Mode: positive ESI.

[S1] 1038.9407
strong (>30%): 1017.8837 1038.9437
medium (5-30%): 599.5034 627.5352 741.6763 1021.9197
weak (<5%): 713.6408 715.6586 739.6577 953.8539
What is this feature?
Best ion formula, uncertain: C67H124NO6+. Eluted at 11.3 min.

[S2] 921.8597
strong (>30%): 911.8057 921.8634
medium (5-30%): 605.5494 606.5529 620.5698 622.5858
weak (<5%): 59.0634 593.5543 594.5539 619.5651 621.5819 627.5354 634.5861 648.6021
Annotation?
Best ion formula, uncertain: C57H113N2O6+. This ion alone may not settle the call. Eluted at 11.0 min.

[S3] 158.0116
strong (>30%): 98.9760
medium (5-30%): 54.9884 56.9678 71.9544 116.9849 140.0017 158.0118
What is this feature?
Reads as inorganic or metal-containing ion. (p = 0.80). Eluted at 13.2 min.

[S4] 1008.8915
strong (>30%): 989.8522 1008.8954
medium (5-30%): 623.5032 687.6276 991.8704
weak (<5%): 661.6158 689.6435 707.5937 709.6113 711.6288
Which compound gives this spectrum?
Best ion formula, uncertain: C65H118NO6+. Eluted at 11.1 min.

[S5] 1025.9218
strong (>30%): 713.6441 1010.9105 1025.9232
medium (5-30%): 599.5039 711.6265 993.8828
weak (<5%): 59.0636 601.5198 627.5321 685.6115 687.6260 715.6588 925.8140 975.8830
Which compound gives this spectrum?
Best ion formula, uncertain: C65H121N2O6+. This ion alone may not settle the call. (p = 0.74). Eluted at 11.1 min.
Annotated peaks: m/z 1025.9232 C65H121N2O6+ (precursor); m/z 599.5039 C39H67O4+

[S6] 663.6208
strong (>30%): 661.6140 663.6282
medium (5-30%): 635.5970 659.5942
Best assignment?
Reads as inorganic or metal-containing ion. (p = 0.65). Eluted at 11.3 min.

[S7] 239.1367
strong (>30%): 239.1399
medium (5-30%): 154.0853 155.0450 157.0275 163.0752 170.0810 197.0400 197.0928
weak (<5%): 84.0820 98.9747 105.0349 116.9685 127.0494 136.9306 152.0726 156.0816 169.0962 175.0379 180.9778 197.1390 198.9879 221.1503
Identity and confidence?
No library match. No confident formula. Eluted at 13.5 min.

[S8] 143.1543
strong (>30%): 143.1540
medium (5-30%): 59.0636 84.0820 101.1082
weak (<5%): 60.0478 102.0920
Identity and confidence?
Best ion formula, uncertain: C8H19N2+. This scan alone may not settle the call. Eluted at 13.0 min.

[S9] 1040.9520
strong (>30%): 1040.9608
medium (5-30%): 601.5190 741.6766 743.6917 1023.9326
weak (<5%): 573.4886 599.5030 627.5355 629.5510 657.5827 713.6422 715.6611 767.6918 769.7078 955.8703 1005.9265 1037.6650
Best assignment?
Best ion formula, uncertain: C67H126NO6+. Eluted at 11.6 min.
Annotated peaks: m/z 1040.9608 C67H126NO6+ (precursor); m/z 1023.9326 C67H123O6+ loss of NH3; m/z 955.8703 C62H115O6+ loss of C5H11N; m/z 769.7078 C51H93O4+; m/z 743.6917 C49H91O4+; m/z 741.6766 C49H89O4+; m/z 715.6611 C47H87O4+; m/z 713.6422 C47H85O4+; m/z 629.5510 C41H73O4+; m/z 627.5355 C41H71O4+; m/z 601.5190 C39H69O4+; m/z 573.4886 C37H65O4+

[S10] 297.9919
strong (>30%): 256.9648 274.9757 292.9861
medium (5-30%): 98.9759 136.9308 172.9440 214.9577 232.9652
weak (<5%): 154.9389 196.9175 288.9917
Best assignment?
Reads as inorganic or metal-containing ion. (p = 0.80). Eluted at 13.5 min.

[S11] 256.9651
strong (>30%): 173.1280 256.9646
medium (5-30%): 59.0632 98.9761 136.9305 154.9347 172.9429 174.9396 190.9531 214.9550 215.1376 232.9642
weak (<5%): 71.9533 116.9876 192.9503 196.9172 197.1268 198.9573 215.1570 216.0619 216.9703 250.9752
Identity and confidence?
Reads as inorganic or metal-containing ion. (p = 0.80). Eluted at 13.3 min.

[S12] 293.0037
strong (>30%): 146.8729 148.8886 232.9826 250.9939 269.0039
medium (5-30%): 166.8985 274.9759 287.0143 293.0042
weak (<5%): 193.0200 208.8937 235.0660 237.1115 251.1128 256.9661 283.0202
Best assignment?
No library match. No confident formula. Losses from the precursor: C2H2O to 250.9939, C2H4O2 to 232.9826. Eluted at 13.4 min.

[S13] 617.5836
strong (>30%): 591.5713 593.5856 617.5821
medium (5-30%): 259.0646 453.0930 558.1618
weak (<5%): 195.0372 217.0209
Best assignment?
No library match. Candidate ion formulas, none certain: C41H77O3+ (score 0.27, explains 49%). Eluted at 11.2 min.

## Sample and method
Organism: Rattus norvegicus
Preparation in this study: Lipid extraction from supraspinatus muscle.
Study design: Rats received bilateral rotator cuff tears of the supraspinatus muscle. Muscle lipidomes were profiled at 0, 10, 30 and 60 days after surgery to follow changes over time.
Run details: material: supraspinatus muscle; setting: right shoulder; health: rotator cuff tear; time: 60 days after surgery
Data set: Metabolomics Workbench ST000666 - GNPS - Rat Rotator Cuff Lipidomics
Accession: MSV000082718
